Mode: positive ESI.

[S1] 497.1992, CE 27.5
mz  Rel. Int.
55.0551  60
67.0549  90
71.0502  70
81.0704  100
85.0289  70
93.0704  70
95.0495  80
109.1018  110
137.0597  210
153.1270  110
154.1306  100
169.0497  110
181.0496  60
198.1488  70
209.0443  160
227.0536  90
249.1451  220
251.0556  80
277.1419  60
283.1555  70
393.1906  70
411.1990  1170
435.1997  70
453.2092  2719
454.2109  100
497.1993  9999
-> Ion C22H34NaO11+, likely [M+Na]+ of C22H34O11; structure open. Estimated probability 0.87.
Annotated peaks: 497.1993 C22H34NaO11+ (precursor); 453.2092 C21H34NaO9+; 411.1990 C19H32NaO8+; 209.0443 C10H9O5+; 169.0497 C8H9O4+; 153.1270 C10H17O+; 137.0597 C8H9O2+; 109.1018 C8H13+

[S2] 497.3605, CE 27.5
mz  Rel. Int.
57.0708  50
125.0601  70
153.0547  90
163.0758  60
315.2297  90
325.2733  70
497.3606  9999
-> Best ion formula, uncertain: C30H50NaO4+. Estimated probability 0.73.
Annotated peaks: 497.3606 C30H50NaO4+ (precursor); 325.2733 C20H37O3+; 315.2297 C19H32NaO2+; 163.0758 C10H11O2+; 153.0547 C8H9O3+; 125.0601 C7H9O2+; 57.0708 C4H9+

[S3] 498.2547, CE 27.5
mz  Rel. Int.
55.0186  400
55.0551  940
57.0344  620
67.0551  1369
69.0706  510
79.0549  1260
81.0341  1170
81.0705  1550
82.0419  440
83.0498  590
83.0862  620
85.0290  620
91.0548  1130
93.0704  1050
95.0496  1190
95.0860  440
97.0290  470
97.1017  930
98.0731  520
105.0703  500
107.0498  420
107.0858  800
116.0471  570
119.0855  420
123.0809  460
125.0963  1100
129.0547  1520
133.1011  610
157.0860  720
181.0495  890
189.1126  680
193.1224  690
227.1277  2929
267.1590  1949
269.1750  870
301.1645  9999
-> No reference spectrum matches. Candidate ion formulas, none certain: C21H40NO12+, score 0.69. The first would be C21H36O12 as [M+NH4]+. If C21H40NO12+: fragment formulas: 301.1645 C15H25O6+, 269.1750 C15H25O4+, 267.1590 C15H23O4+, 227.1277 C12H19O4+, 193.1224 C12H17O2+, 189.1126 C9H17O4+, 181.0495 C9H9O4+, 157.0860 C8H13O3+, 133.1011 C10H13+, 129.0547 C6H9O3+, 125.0963 C8H13O+, 123.0809 C8H11O+, 119.0855 C9H11+, 107.0858 C8H11+, 107.0498 C7H7O+, 105.0703 C8H9+, 97.1017 C7H13+, 97.0290 C5H5O2+, 95.0860 C7H11+, 95.0496 C6H7O+, 93.0704 C7H9+, 91.0548 C7H7+, 85.0290 C4H5O2+, 83.0862 C6H11+, 83.0498 C5H7O+, 81.0705 C6H9+, 81.0341 C5H5O+, 79.0549 C6H7+, 69.0706 C5H9+, 67.0551 C5H7+, 57.0344 C3H5O+, 55.0551 C4H7+, 55.0186 C3H3O+.

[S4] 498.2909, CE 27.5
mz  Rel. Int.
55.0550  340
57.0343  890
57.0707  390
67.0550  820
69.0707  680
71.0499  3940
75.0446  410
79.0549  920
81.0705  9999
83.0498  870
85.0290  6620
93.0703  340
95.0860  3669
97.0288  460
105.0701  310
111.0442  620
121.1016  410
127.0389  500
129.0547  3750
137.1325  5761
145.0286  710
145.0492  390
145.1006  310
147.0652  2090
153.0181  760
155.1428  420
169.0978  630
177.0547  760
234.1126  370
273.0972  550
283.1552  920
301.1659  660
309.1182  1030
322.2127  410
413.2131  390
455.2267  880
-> [M+NH4]+ of C22H40O11; a weak lead is CC(=CCCC(C)(C)O)CCOC1OC(COC2OC(C)C(O)C(O)C2O)C(O)C(O)C1O or something close to it. Class: Fatty Acyls. Estimated probability 0.51.
Annotated peaks: 309.1182 C12H21O9+; 273.0972 C12H17O7+; 177.0547 C10H9O3+; 155.1428 C10H19O+; 153.0181 C7H5O4+; 147.0652 C6H11O4+; 145.0286 C9H5O2+; 137.1325 C10H17+; 129.0547 C6H9O3+; 127.0389 C6H7O3+; 121.1016 C9H13+; 111.0442 C6H7O2+; 97.0288 C5H5O2+; 95.0860 C7H11+; 85.0290 C4H5O2+; 83.0498 C5H7O+; 81.0705 C6H9+; 79.0549 C6H7+; 75.0446 C3H7O2+; 71.0499 C4H7O+; 69.0707 C5H9+; 67.0550 C5H7+; 57.0343 C3H5O+

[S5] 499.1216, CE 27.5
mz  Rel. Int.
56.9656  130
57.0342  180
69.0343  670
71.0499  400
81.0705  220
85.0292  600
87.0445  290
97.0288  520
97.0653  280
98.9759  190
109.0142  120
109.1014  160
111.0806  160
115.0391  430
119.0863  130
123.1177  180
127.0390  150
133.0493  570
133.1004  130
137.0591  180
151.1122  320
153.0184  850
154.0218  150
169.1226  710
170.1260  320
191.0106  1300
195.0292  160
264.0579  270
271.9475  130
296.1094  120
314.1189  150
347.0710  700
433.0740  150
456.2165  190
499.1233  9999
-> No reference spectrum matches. No confident formula. Low-mass fragments fit 169.1226 C10H17O2+, 151.1122 C10H15O+, 127.0390 C6H7O3+, 115.0391 C5H7O3+, 111.0806 C7H11O+, 109.1014 C8H13+, 97.0653 C6H9O+, 97.0288 C5H5O2+, 87.0445 C4H7O2+, 81.0705 C6H9+.

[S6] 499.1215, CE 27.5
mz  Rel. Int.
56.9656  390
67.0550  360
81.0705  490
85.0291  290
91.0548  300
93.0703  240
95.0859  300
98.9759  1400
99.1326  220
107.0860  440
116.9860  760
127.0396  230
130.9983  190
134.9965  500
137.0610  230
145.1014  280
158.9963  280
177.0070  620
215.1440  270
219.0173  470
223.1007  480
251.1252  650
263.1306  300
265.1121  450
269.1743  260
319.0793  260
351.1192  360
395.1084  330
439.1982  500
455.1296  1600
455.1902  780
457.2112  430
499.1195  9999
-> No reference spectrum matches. No confident formula. Low-mass fragments fit 145.1014 C11H13+, 107.0860 C8H11+, 95.0859 C7H11+, 93.0703 C7H9+, 91.0548 C7H7+. Possible markers: 91.0548 (benzyl or tropylium).

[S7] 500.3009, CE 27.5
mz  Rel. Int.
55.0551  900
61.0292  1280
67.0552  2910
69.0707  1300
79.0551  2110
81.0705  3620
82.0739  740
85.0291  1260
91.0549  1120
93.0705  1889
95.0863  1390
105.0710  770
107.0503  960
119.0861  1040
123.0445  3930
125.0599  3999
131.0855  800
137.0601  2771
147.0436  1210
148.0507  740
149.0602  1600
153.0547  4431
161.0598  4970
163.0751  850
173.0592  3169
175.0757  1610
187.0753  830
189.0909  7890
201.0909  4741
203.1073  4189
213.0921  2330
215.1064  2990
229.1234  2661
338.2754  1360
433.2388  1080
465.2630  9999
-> Best ion formula, uncertain: C29H42NO6+. Estimated probability 0.86.
Annotated peaks: 465.2630 C29H37O5+; 433.2388 C28H33O4+; 229.1234 C15H17O2+; 215.1064 C14H15O2+; 213.0921 C14H13O2+; 203.1073 C13H15O2+; 201.0909 C13H13O2+; 189.0909 C12H13O2+; 187.0753 C12H11O2+; 175.0757 C11H11O2+; 173.0592 C11H9O2+; 163.0751 C10H11O2+; 161.0598 C10H9O2+; 153.0547 C8H9O3+; 149.0602 C9H9O2+; 147.0436 C9H7O2+; 137.0601 C8H9O2+; 131.0855 C10H11+; 125.0599 C7H9O2+; 123.0445 C7H7O2+; 119.0861 C9H11+; 95.0863 C7H11+; 93.0705 C7H9+; 91.0549 C7H7+; 85.0291 C4H5O2+; 81.0705 C6H9+; 79.0551 C6H7+; 69.0707 C5H9+; 67.0552 C5H7+; 61.0292 C2H5O2+; 55.0551 C4H7+

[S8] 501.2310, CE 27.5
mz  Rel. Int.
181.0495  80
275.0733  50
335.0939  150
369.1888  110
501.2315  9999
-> Ion C22H38NaO11+, likely [M+Na]+ of C22H38O11; structure open. Class: Fatty Acyls. Estimated probability 0.78.
Annotated peaks: 501.2315 C22H38NaO11+ (precursor); 369.1888 C17H30NaO7+; 275.0733 C9H16NaO8+; 181.0495 C9H9O4+

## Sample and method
Species named by the depositors: Ardisia japonica
Mass spectrometer: Q Exactive
Data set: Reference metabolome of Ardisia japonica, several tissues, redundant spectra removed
